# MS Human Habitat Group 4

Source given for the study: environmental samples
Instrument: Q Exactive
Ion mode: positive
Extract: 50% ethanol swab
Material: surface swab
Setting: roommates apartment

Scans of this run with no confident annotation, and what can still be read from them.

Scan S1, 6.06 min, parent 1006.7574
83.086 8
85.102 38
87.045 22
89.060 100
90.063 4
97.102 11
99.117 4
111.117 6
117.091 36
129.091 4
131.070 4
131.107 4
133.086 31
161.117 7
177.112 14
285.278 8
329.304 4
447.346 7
Fragments with one fitting formula: 111.117 C8H15+, 97.102 C7H13+, 89.060 C4H9O2+, 87.045 C4H7O2+, 85.102 C6H13+, 83.086 C6H11+. Often a marker: 89.060 (polyethylene glycol unit); isomers are possible. No formula scored well. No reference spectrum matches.

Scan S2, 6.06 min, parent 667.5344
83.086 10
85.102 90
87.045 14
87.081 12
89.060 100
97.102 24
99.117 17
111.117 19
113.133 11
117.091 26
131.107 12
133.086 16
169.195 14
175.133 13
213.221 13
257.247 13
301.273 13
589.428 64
Ion C36H75O10+, likely [M+H]+ of C36H74O10; structure open. Class: Organooxygen compounds.
Structure candidates for C36H74O10 [M+H]+, most likely first: CCCCCCCCCCCCOCC(C)OCC(C)OCC(C)OCC(C)OCC(C)OCC(C)OCCOCCOCCO: 7% | CCCCCCCCCCCCOCCOCCOCCOCCOCCOCCOCCOCCOCCOCCCCCC: 4% | CCCCCCCCCCCCOCCOCCOCCOC(C)COC(C)COC(C)COC(C)COC(C)COC(C)CO: 4% | something else: 85%
Fragment ions: 83.086 C6H11+ | 85.102 C6H13+ | 87.045 C4H7O2+ | 87.081 C5H11O+ | 97.102 C7H13+ | 99.117 C7H15+ | 111.117 C8H15+ | 113.133 C8H17+ | 117.091 C6H13O2+ | 131.107 C7H15O2+ | 169.195 C12H25+ | 175.133 C9H19O3+ | 213.221 C14H29O+ | 257.247 C16H33O2+ | 301.273 C18H37O3+

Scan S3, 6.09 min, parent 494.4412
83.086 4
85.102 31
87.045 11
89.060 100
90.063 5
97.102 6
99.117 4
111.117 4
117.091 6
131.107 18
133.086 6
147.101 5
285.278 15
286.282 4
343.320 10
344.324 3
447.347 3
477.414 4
Tentatively CCCCCCCCCCCCCCOCC(C)OCC(C)OCC(C)OCCOCCO or a related isomer (C27H56O6, [M+NH4]+).
Structure candidates for C27H56O6 [M+NH4]+, most likely first: CCCCCCCCCCCCCCOCC(C)OCC(C)OCC(C)OCCOCCO: 25% | CCCCCCCCCCCCCCOCCOCCOCC(C)OCCOCCOCC (in silico): 4% | something else: 71%
Fragment ions: 83.086 C6H11+ | 85.102 C6H13+ | 87.045 C4H7O2+ | 97.102 C7H13+ | 99.117 C7H15+ | 117.091 C6H13O2+ | 131.107 C7H15O2+ | 147.101 C7H15O3+

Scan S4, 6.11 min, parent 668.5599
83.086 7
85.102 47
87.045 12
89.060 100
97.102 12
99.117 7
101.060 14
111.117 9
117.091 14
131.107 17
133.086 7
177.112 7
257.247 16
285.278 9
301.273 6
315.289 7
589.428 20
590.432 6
Tentative formulas, best first: C43H74NO4+, score 0.69. If right, neutral C43H70O4, [M+NH4]+. Assuming C43H74NO4+: fragment formulas: 315.289 C19H39O3+, 301.273 C18H37O3+, 285.278 C18H37O2+, 257.247 C16H33O2+, 131.107 C7H15O2+, 117.091 C6H13O2+, 111.117 C8H15+, 101.060 C5H9O2+, 99.117 C7H15+, 97.102 C7H13+, 87.045 C4H7O2+, 85.102 C6H13+, 83.086 C6H11+. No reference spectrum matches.

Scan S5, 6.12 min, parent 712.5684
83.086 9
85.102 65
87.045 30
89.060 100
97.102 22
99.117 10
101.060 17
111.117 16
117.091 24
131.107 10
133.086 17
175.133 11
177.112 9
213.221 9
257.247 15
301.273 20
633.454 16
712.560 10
Fragments with one fitting formula: 111.117 C8H15+, 101.060 C5H9O2+, 99.117 C7H15+, 97.102 C7H13+, 89.060 C4H9O2+, 87.045 C4H7O2+, 85.102 C6H13+, 83.086 C6H11+. Often a marker: 89.060 (polyethylene glycol unit); isomers are possible. No formula scored well. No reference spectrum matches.

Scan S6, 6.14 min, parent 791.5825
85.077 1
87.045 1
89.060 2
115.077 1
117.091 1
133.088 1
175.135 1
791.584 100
Best ion formula, uncertain: C41H84NaO12+. Another ion of the same compound would help confirm this.

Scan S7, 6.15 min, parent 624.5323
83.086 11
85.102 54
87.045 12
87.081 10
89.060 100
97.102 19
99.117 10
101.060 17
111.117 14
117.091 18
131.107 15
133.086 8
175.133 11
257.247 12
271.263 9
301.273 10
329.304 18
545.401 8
Fragments with one fitting formula: 111.117 C8H15+, 101.060 C5H9O2+, 99.117 C7H15+, 97.102 C7H13+, 89.060 C4H9O2+, 87.081 C5H11O+, 87.045 C4H7O2+, 85.102 C6H13+, 83.086 C6H11+. Often a marker: 89.060 (polyethylene glycol unit); isomers are possible. Tentative formulas, best first: C41H70NO3+, score 0.44. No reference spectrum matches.

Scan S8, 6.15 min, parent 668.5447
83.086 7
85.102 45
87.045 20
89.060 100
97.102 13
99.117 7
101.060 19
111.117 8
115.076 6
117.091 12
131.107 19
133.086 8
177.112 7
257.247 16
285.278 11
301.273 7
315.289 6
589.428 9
Best ion formula, uncertain: C39H74NO7+.
Fragment ions: 83.086 C6H11+ | 85.102 C6H13+ | 87.045 C4H7O2+ | 97.102 C7H13+ | 99.117 C7H15+ | 101.060 C5H9O2+ | 111.117 C8H15+ | 115.076 C6H11O2+ | 117.091 C6H13O2+ | 131.107 C7H15O2+ | 257.247 C16H33O2+ | 285.278 C18H37O2+ | 301.273 C18H37O3+ | 315.289 C19H39O3+

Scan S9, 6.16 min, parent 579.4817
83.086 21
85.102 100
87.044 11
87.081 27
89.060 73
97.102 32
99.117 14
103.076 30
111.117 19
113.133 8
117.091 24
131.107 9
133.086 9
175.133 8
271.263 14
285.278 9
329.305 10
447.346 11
Tentatively CCCCCCCCCCCCCCOCC(C)OCC(C)OCC(C)OCC(C)OCCOCCOCCO or a related isomer (C32H66O8, [M+H]+).
Structure candidates for C32H66O8 [M+H]+, most likely first: CCCCCCCCCCCCCCOCC(C)OCC(C)OCC(C)OCC(C)OCCOCCOCCO: 38% | CCCCCCCCCCCCCOCC(C)OCC(C)OCC(C)OCC(C)OCC(C)OCCOCCO: 8% | something else: 54%
Fragment ions: 83.086 C6H11+ | 85.102 C6H13+ | 87.044 C4H7O2+ | 87.081 C5H11O+ | 97.102 C7H13+ | 99.117 C7H15+ | 103.076 C5H11O2+ | 111.117 C8H15+ | 113.133 C8H17+ | 117.091 C6H13O2+ | 131.107 C7H15O2+ | 175.133 C9H19O3+ | 271.263 C17H35O2+ | 285.278 C18H37O2+ | 329.305 C20H41O3+

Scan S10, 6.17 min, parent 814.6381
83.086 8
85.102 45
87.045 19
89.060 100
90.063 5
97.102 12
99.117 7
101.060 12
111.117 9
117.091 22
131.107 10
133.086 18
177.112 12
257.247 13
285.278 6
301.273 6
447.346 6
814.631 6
Fragments with one fitting formula: 111.117 C8H15+, 101.060 C5H9O2+, 99.117 C7H15+, 97.102 C7H13+, 89.060 C4H9O2+, 87.045 C4H7O2+, 85.102 C6H13+, 83.086 C6H11+. Often a marker: 89.060 (polyethylene glycol unit); isomers are possible. No formula scored well. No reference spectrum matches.

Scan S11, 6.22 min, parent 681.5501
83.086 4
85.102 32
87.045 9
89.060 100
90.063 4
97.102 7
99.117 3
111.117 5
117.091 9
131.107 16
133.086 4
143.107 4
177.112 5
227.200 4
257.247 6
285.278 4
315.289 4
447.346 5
Best ion formula, uncertain: C37H77O10+. Another ion of the same compound would help confirm this.
Fragment ions: 83.086 C6H11+ | 85.102 C6H13+ | 87.045 C4H7O2+ | 97.102 C7H13+ | 111.117 C8H15+ | 117.091 C6H13O2+ | 131.107 C7H15O2+ | 257.247 C16H33O2+ | 285.278 C18H37O2+

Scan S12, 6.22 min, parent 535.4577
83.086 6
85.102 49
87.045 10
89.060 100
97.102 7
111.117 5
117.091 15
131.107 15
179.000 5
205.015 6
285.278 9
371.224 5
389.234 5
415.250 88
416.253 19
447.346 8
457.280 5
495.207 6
Best ion formula, uncertain: C30H63O7+. The call may need more than this one scan.
Structure candidates for C30H62O7 [M+H]+, most likely first: CCCCCCCCCCCCCCCCCCOCCOCCOCCOCCOCCOCCO: 21% | something else: 79%
Fragment ions: 83.086 C6H11+ | 85.102 C6H13+ | 87.045 C4H7O2+ | 97.102 C7H13+ | 111.117 C8H15+ | 117.091 C6H13O2+ | 131.107 C7H15O2+ | 285.278 C18H37O2+

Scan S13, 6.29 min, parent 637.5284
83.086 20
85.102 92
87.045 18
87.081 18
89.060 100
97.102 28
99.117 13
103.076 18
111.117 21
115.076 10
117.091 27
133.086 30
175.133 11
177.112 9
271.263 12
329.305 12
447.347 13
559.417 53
Best ion formula, uncertain: C35H73O9+. Another ion of the same compound would help confirm this.
Fragment ions: 83.086 C6H11+ | 85.102 C6H13+ | 87.045 C4H7O2+ | 87.081 C5H11O+ | 97.102 C7H13+ | 99.117 C7H15+ | 103.076 C5H11O2+ | 111.117 C8H15+ | 115.076 C6H11O2+ | 117.091 C6H13O2+ | 175.133 C9H19O3+ | 271.263 C17H35O2+ | 329.305 C20H41O3+

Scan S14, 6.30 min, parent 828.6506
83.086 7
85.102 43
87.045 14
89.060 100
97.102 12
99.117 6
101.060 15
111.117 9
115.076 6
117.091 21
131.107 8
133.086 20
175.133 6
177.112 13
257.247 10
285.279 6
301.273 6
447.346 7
Fragments with one fitting formula: 111.117 C8H15+, 101.060 C5H9O2+, 99.117 C7H15+, 97.102 C7H13+, 89.060 C4H9O2+, 87.045 C4H7O2+, 85.102 C6H13+, 83.086 C6H11+. Often a marker: 89.060 (polyethylene glycol unit); isomers are possible. No formula scored well. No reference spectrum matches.

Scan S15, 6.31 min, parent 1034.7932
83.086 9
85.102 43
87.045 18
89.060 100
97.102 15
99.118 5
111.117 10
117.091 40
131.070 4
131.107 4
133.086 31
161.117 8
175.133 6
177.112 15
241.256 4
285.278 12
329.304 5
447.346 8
Fragments with one fitting formula: 111.117 C8H15+, 97.102 C7H13+, 89.060 C4H9O2+, 87.045 C4H7O2+, 85.102 C6H13+, 83.086 C6H11+. Often a marker: 89.060 (polyethylene glycol unit); isomers are possible. No formula scored well. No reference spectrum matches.

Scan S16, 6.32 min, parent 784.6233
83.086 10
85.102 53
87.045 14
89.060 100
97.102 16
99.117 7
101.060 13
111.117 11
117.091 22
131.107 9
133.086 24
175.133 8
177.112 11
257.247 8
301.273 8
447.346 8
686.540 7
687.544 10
Fragments with one fitting formula: 111.117 C8H15+, 101.060 C5H9O2+, 99.117 C7H15+, 97.102 C7H13+, 89.060 C4H9O2+, 87.045 C4H7O2+, 85.102 C6H13+, 83.086 C6H11+. Often a marker: 89.060 (polyethylene glycol unit); isomers are possible. No formula scored well. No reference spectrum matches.

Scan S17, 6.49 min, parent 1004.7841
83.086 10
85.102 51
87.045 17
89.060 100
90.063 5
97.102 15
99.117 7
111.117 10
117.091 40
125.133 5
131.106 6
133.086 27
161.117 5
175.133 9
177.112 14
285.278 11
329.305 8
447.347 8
Fragments with one fitting formula: 111.117 C8H15+, 99.117 C7H15+, 97.102 C7H13+, 89.060 C4H9O2+, 87.045 C4H7O2+, 85.102 C6H13+, 83.086 C6H11+. Often a marker: 89.060 (polyethylene glycol unit); isomers are possible. No formula scored well. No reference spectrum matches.

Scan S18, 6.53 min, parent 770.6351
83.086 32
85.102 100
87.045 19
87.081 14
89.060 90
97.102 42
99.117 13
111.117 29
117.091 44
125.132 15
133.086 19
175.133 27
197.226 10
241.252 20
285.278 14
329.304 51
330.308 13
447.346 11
Best ion formula, uncertain: C41H88NO11+.
Fragment ions: 83.086 C6H11+ | 85.102 C6H13+ | 87.045 C4H7O2+ | 87.081 C5H11O+ | 97.102 C7H13+ | 99.117 C7H15+ | 111.117 C8H15+ | 117.091 C6H13O2+ | 125.132 C9H17+ | 175.133 C9H19O3+ | 197.226 C14H29+ | 241.252 C16H33O+ | 285.278 C18H37O2+ | 329.304 C20H41O3+

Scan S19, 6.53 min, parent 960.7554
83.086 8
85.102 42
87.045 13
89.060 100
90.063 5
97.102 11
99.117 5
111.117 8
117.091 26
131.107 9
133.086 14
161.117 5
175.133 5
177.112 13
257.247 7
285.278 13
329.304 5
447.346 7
Best ion formula, uncertain: C50H106NO15+.
Fragment ions: 83.086 C6H11+ | 85.102 C6H13+ | 87.045 C4H7O2+ | 89.060 C4H9O2+ | 97.102 C7H13+ | 99.117 C7H15+ | 111.117 C8H15+ | 117.091 C6H13O2+ | 131.107 C7H15O2+ | 161.117 C8H17O3+ | 175.133 C9H19O3+ | 177.112 C8H17O4+ | 257.247 C16H33O2+ | 285.278 C18H37O2+ | 329.304 C20H41O3+ | 447.346 C28H47O4+

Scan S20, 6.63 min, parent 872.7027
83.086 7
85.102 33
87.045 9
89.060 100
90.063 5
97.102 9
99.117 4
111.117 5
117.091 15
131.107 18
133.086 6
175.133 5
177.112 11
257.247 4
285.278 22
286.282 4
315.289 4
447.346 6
Ion C46H98NO13+, likely [M+NH4]+ of C46H94O13; structure open. Class: Organooxygen compounds.
Structure candidates for C46H94O13 [M+NH4]+, most likely first: CCCCCCCCCCCCCCCCOCCOCCOCCOCCOCCOCCOCCOCCOCCOCCOCCOCCOCCCCCC: 8% | CCCCCCCCCCCCCCCCOCC(C)OCC(C)OCC(C)OCC(C)OCC(C)OCC(C)OCCOCCOCCOCCOCCOCCO (in silico): 4% | something else: 88%
Fragment ions: 83.086 C6H11+ | 85.102 C6H13+ | 87.045 C4H7O2+ | 97.102 C7H13+ | 99.117 C7H15+ | 111.117 C8H15+ | 117.091 C6H13O2+ | 131.107 C7H15O2+ | 175.133 C9H19O3+ | 257.247 C16H33O2+ | 285.278 C18H37O2+ | 447.346 C28H47O4+

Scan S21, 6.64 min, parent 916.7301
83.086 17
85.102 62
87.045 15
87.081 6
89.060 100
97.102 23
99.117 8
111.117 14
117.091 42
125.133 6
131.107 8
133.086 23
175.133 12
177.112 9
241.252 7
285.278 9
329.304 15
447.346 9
Fragments with one fitting formula: 125.133 C9H17+, 111.117 C8H15+, 99.117 C7H15+, 97.102 C7H13+, 89.060 C4H9O2+, 87.081 C5H11O+, 87.045 C4H7O2+, 85.102 C6H13+, 83.086 C6H11+. Often a marker: 89.060 (polyethylene glycol unit); isomers are possible. No formula scored well. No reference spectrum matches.

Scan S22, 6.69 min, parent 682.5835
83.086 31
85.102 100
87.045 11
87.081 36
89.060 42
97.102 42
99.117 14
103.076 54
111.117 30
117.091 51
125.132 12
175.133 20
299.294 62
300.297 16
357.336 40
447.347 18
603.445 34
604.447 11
Best ion formula, uncertain: C37H80NO9+.
Fragment ions: 83.086 C6H11+ | 85.102 C6H13+ | 87.045 C4H7O2+ | 87.081 C5H11O+ | 97.102 C7H13+ | 99.117 C7H15+ | 103.076 C5H11O2+ | 111.117 C8H15+ | 117.091 C6H13O2+ | 125.132 C9H17+ | 175.133 C9H19O3+ | 299.294 C19H39O2+ | 357.336 C22H45O3+

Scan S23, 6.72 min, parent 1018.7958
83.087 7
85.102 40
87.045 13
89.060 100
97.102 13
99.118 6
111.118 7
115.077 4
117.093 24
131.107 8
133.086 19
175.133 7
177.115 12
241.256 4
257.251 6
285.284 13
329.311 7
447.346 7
Ion C53H112NO16+, likely [M+NH4]+ of C53H108O16; structure open.
Fragment ions: 85.102 C6H13+ | 87.045 C4H7O2+ | 89.060 C4H9O2+ | 97.102 C7H13+ | 131.107 C7H15O2+ | 175.133 C9H19O3+ | 177.115 C11H15NO+• | 447.346 C28H47O4+

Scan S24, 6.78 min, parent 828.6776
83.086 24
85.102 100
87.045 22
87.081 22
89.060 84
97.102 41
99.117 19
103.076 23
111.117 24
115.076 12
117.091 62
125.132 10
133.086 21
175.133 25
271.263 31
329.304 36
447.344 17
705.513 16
Best ion formula, uncertain: C44H94NO12+.
Fragment ions: 83.086 C6H11+ | 85.102 C6H13+ | 87.045 C4H7O2+ | 87.081 C5H11O+ | 97.102 C7H13+ | 99.117 C7H15+ | 103.076 C5H11O2+ | 111.117 C8H15+ | 115.076 C6H11O2+ | 117.091 C6H13O2+ | 125.132 C9H17+ | 175.133 C9H19O3+ | 271.263 C17H35O2+ | 329.304 C20H41O3+

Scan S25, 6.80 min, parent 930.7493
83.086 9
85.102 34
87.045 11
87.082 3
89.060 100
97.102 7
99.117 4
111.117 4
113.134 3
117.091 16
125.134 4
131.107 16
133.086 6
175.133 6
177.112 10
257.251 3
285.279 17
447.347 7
Best ion formula, uncertain: C49H104NO14+.
Fragment ions: 83.086 C6H11+ | 85.102 C6H13+ | 87.045 C4H7O2+ | 97.102 C7H13+ | 99.117 C7H15+ | 111.117 C8H15+ | 117.091 C6H13O2+ | 131.107 C7H15O2+ | 175.133 C9H19O3+ | 285.279 C18H37O2+ | 447.347 C28H47O4+
